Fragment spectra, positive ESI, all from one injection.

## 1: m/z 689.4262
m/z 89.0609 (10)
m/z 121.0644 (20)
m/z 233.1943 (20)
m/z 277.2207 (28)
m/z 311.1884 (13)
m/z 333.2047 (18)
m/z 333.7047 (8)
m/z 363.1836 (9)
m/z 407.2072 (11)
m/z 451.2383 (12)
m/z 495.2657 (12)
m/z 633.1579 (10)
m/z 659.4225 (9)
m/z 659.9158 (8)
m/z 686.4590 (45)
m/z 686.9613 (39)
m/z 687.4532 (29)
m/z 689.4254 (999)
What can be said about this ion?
No confident formula. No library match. RT = 8.8 min

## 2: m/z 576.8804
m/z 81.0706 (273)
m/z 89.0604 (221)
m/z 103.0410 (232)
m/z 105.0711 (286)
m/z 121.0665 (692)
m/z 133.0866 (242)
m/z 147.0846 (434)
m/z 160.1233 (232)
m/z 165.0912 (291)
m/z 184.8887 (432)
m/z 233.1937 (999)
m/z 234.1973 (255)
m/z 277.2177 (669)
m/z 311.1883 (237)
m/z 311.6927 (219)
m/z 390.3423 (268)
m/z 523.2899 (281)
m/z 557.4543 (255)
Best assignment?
Low-mass fragments fit 89.0604 C4H9O2+, 81.0706 C6H9+. Commonly read as 89.0604 (polyethylene glycol unit), though other structures fit. No confident formula. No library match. RT = 9.0 min

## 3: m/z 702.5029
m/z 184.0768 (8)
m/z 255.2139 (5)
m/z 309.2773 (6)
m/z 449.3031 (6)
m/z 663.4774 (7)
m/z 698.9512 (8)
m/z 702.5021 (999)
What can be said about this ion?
Composition C38H73NO8P+; not identified further. This scan alone may not settle the call. RT = 9.1 min

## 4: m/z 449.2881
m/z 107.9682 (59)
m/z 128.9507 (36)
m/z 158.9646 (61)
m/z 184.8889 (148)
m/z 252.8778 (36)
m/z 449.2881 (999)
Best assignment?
Best ion formula, uncertain: C24H42NaO6+. Another ion of the same compound would help confirm this. RT = 12.1 min

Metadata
Source: Homo sapiens
Acquired on: maXis
Preparation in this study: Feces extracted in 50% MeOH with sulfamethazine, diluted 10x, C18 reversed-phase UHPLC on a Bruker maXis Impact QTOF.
This injection: treatment: with buffer; material: feces; extract: 50% methanol; clinical group: HIV infection with opioid and methamphetamine addiction; method: C18 RP-UHPLC, Bruker maXis Impact
Data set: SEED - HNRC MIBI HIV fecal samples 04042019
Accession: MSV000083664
